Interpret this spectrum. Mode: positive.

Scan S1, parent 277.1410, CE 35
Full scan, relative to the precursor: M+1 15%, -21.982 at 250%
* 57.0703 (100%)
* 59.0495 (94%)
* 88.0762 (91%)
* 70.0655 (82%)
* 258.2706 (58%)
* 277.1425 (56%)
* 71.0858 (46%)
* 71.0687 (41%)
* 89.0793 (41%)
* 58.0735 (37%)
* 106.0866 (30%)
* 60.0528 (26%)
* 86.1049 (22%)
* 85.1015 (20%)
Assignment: By mass alone: 106.0866 C4H12NO2+, 88.0762 C4H10NO+, 85.1015 C6H13+, 71.0858 C5H11+, 70.0655 C4H8N+, 59.0495 C3H7O+, 57.0703 C4H9+. Possible markers: 70.0655 (proline immonium). Elutes at 9.4 min.

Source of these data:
Organism or sample type: Vibrio cholerae
Instrument: Thermo Fusion Orbitrap
Strain: N16961 background
Material: bacterial cells
Method: rp pos
Sample: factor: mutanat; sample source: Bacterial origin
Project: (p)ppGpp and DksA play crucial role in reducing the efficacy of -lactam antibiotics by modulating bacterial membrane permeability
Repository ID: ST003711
